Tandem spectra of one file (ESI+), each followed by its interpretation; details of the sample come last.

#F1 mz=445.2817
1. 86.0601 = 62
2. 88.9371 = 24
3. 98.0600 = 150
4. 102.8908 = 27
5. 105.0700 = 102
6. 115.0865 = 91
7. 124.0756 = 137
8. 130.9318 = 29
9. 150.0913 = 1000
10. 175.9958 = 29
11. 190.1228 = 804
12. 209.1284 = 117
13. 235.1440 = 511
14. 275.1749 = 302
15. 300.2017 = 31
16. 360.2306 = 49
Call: By mass alone: 150.0913 C9H12NO+, 124.0756 C7H10NO+, 115.0865 C5H11N2O+, 105.0700 C8H9+, 98.0600 C5H8NO+, 86.0601 C4H8NO+. Ranked ion formulas (unconfirmed): C24H37N4O4+ 0.12; C22H42N2O5P+ 0.08. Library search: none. It comes off at 3.2 min.

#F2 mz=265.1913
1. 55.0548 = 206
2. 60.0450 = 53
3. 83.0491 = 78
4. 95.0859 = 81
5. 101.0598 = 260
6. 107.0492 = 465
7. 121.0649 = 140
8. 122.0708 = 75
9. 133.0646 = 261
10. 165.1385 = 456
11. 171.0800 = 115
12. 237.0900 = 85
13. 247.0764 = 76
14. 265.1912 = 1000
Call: Ion formula probably C15H25N2O2+. Another ion of the same compound would help confirm this. Confidence 0.68. It comes off at 3.2 min.

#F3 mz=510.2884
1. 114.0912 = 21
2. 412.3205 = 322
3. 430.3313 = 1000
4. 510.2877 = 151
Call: Neutral losses: SO3 to 430.3313. Main product ions: 430.3313 C27H44NO3+, 412.3205 C27H42NO2+. Ion formula probably C27H44NO6S+. Confidence 0.82. It comes off at 3.3 min.

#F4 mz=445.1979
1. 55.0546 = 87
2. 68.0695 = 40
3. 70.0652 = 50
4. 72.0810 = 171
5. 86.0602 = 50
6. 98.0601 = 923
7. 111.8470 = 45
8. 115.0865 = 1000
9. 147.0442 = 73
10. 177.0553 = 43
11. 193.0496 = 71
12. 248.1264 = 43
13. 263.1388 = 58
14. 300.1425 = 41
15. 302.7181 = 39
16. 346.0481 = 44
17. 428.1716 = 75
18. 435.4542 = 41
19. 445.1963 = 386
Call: By mass alone: 115.0865 C5H11N2O+, 98.0601 C5H8NO+, 86.0602 C4H8NO+, 72.0810 C4H10N+, 55.0546 C4H7+. Ranked ion formulas (unconfirmed): C18H34N2NaO7S+ 0.20. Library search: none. It comes off at 3.3 min.

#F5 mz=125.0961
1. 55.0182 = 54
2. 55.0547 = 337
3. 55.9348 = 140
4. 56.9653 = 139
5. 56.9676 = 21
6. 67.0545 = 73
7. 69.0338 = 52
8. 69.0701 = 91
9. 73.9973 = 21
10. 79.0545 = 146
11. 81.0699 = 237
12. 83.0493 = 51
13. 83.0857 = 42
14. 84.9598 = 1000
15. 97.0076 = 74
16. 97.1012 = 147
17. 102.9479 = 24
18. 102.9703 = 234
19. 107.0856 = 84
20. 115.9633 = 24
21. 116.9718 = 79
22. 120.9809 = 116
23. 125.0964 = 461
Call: Neutral losses: CO to 97.1012, C2H6O to 79.0545. Fragments: 97.1012 C7H13+, 81.0699 C6H9+, 55.0547 C4H7+. C8H13O+; most likely C8H12O as [M+H]+. No structure assigned. Much of the strong signal is not assigned to this ion. It comes off at 3.3 min.

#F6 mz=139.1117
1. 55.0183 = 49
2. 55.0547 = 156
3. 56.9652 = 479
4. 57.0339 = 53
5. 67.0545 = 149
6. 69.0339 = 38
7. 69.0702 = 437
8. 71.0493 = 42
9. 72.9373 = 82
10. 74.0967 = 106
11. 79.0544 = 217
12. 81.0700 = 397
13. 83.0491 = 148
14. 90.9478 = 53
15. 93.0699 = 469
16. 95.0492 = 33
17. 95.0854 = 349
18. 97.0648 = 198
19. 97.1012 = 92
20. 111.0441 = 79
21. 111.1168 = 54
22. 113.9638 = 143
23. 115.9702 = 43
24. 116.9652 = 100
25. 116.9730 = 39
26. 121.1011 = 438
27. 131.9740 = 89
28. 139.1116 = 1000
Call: Neutral losses: C2H2O to 97.1012, C3H6 to 97.0648, C2H6O to 93.0699, C4H8 to 83.0491. Peaks explained: 95.0854 C7H11+, 93.0699 C7H9+, 81.0700 C6H9+, 69.0702 C5H9+. Composition C9H15O+; not identified further. Confidence 1.00. It comes off at 3.3 min.
Ranked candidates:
  Trans,cis-2,6-Nonadienal, CCC=CCCC=CC=O as [M+H]+, p=10%
  4-Hydroxynonenal, CCCCCC(O)C=CC=O as [M+H-H2O]+, p=5%
  2-prop-2-enylcyclohexan-1-one, C=CCC1CCCCC1=O as [M+H]+, p=3%
  none of these, p=82%

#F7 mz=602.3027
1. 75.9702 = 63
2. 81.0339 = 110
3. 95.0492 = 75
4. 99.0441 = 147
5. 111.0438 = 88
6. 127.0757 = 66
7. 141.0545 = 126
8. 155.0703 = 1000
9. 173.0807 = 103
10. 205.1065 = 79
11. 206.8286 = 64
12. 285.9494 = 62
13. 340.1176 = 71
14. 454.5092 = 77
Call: Fragments: 155.0703 C8H11O3+, 141.0545 C7H9O3+, 99.0441 C5H7O2+. C25H48NO15+; most likely C25H44O15 as [M+NH4]+. No structure assigned. Confidence 0.87. It comes off at 3.4 min.

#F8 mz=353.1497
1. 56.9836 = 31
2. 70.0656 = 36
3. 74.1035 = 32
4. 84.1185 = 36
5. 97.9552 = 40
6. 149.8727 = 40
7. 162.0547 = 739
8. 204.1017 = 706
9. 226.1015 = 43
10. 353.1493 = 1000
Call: Assigned ions: 204.1017 C12H14NO2+, 162.0547 C9H8NO2+, 70.0656 C4H8N+. Ion formula probably C20H21N2O4+. Confidence 0.90. It comes off at 3.4 min.

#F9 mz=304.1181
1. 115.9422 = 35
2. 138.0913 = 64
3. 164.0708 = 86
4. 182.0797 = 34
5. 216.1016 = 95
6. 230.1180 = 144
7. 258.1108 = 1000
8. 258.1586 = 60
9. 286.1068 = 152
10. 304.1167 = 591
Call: Neutral losses: H2O to 286.1068, C2H2O3 to 230.1180. Main product ions: 286.1068 C16H16NO4+, 230.1180 C14H16NO2+, 216.1016 C13H14NO2+. Composition C16H18NO5+; not identified further. It comes off at 3.4 min.

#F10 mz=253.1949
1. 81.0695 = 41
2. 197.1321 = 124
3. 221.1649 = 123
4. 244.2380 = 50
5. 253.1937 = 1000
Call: Neutral losses: C4H8 to 197.1321. Composition C19H25+; not identified further. A better scan would help confirm this. It comes off at 3.4 min.

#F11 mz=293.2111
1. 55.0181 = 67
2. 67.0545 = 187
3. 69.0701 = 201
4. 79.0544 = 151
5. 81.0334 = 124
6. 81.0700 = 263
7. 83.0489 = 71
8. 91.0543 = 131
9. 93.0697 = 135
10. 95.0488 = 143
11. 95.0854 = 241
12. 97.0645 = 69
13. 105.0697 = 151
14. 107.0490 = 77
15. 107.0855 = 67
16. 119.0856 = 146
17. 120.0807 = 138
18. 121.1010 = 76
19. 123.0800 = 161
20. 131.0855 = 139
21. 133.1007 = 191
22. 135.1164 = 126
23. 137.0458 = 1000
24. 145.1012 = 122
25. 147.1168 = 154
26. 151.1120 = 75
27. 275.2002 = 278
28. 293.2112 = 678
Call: Neutral losses: H2O to 275.2002. By mass alone: 147.1168 C11H15+, 133.1007 C10H13+, 123.0800 C8H11O+, 95.0854 C7H11+, 81.0700 C6H9+, 79.0544 C6H7+, 69.0701 C5H9+, 67.0545 C5H7+. Formula: undetermined. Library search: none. It comes off at 3.4 min.

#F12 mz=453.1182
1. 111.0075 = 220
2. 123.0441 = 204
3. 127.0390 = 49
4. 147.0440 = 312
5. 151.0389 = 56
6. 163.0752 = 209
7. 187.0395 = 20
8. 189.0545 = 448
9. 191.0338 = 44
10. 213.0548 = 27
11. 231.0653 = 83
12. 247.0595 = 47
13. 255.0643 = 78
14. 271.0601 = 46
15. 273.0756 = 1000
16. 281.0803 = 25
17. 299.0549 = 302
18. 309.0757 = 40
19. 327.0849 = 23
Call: Ion formula probably C24H21O9+. Confidence 0.77. It comes off at 3.4 min.

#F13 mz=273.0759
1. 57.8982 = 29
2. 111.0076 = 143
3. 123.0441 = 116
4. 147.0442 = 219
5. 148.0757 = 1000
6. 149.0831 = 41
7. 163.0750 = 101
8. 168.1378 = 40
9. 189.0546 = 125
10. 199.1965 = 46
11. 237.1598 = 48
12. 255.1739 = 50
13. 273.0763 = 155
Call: Fragments: 189.0546 C11H9O3+, 147.0442 C9H7O2+, 123.0441 C7H7O2+, 111.0076 C5H3O3+. Ion formula probably C15H13O5+. Much of the strong signal is not assigned to this ion. It comes off at 3.5 min.

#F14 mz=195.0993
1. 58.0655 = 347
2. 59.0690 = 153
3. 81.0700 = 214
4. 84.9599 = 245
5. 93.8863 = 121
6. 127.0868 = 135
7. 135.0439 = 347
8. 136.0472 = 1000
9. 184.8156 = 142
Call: Ion formula probably C9H16NaO3+. Another ion of the same compound would help confirm this. It comes off at 3.5 min.

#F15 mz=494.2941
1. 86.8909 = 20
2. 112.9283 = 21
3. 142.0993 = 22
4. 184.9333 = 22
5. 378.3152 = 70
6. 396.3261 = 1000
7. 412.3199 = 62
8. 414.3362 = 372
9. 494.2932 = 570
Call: Neutral losses: SO3 to 414.3362. Peaks explained: 414.3362 C27H44NO2+, 396.3261 C27H42NO+. C27H44NO5S+; most likely C27H43NO5S as [M+H]+. No structure assigned. Confidence 0.85. It comes off at 3.5 min.
Ranked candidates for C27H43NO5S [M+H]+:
  CC1CCC2(NC1)OC1CC3C4CC=C5CC(OS(=O)(=O)O)CCC5(C)C4CCC3(C)C1C2C (in silico), p=14%
  none of these, p=86%

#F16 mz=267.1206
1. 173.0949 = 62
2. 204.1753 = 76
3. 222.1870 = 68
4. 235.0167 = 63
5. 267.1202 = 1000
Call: Composition C12H20NaO5+; not identified further. A better scan would help confirm this. It comes off at 3.6 min.

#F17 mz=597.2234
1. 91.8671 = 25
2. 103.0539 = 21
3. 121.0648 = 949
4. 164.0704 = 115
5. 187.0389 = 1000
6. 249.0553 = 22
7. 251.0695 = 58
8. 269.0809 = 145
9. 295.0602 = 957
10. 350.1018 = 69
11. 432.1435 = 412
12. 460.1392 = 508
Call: Assigned ions: 295.0602 C17H11O5+, 187.0389 C11H7O3+. Tentatively Cannabisin B, O=C(NCCc1ccc(O)cc1)C1=Cc2cc(O)c(O)cc2C(c2ccc(O)c(O)c2)C1C(=O)NCCc1ccc(O)cc1 (C34H32N2O8, [M+H]+). Confidence 0.53. It comes off at 3.6 min.
Ranked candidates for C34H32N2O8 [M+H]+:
  Cannabisin B, O=C(NCCc1ccc(O)cc1)C1=Cc2cc(O)c(O)cc2C(c2ccc(O)c(O)c2)C1C(=O)NCCc1ccc(O)cc1, p=53%
  O=C(C=C1c2ccc(O)c(O)c2C(c2ccc(O)c(O)c2)C1C(=O)NCCc1ccc(O)cc1)NCCc1ccc(O)cc1, p=5%
  O=C(C=C1c2cc(O)c(O)cc2C(c2ccc(O)c(O)c2)C1C(=O)NCCc1ccc(O)cc1)NCCc1ccc(O)cc1, p=4%
  O=C(NCCc1ccc(O)cc1)C1C(=Cc2ccc(O)c(O)c2)C(=O)N(CCc2ccc(O)cc2)C1c1ccc(O)c(O)c1, p=3%
  none of these, p=35%

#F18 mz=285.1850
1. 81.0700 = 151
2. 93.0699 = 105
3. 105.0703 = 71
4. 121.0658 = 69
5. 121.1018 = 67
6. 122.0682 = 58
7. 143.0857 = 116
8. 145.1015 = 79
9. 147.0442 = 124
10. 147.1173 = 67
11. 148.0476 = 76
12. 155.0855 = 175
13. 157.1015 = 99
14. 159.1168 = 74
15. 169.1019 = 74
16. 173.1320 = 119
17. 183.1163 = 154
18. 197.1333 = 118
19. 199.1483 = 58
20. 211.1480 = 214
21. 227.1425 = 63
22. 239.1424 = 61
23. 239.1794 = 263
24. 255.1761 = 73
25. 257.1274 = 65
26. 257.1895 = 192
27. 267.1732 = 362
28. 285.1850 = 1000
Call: Neutral losses: CO to 257.1895, CH2O2 to 239.1794, C2H6O to 239.1424. Fragment formulas: 257.1895 C18H25O+, 239.1794 C18H23+, 211.1480 C16H19+. Composition C19H25O2+; not identified further. Confidence 1.00. It comes off at 3.6 min.

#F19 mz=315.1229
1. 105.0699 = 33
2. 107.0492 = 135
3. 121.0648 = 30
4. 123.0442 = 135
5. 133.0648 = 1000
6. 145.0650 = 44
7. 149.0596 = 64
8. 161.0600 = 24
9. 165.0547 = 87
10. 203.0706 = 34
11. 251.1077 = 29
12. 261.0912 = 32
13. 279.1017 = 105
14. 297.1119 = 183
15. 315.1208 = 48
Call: Neutral losses: H2O to 297.1119, 2 H2O to 279.1017. Main product ions: 297.1119 C18H17O4+, 133.0648 C9H9O+, 107.0492 C7H7O+. Tentatively 6-Hydroxyenterolactone, O=C1OCC(Cc2cccc(O)c2)C1Cc1cc(O)ccc1O or a related isomer (C18H18O5, [M+H]+). Confidence 0.52. It comes off at 3.6 min.
Ranked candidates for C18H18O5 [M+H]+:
  5-Hydroxyenterolactone, O=C1OCC(Cc2cccc(O)c2)C1Cc1cc(O)cc(O)c1, p=26%
  4'-Hydroxyenterolactone, O=C1OCC(Cc2ccc(O)c(O)c2)C1Cc1cccc(O)c1, p=10%
  4-Hydroxyenterolactone, O=C1OCC(Cc2cccc(O)c2)C1Cc1ccc(O)c(O)c1, p=8%
  6'-Hydroxyenterolactone, O=C1OCC(Cc2cc(O)ccc2O)C1Cc1cccc(O)c1, p=4%
  6-Hydroxyenterolactone, O=C1OCC(Cc2cccc(O)c2)C1Cc1cc(O)ccc1O, p=4%
  none of these, p=48%

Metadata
Source given for the study: environmental samples
Instrument: Q Exactive
Preparation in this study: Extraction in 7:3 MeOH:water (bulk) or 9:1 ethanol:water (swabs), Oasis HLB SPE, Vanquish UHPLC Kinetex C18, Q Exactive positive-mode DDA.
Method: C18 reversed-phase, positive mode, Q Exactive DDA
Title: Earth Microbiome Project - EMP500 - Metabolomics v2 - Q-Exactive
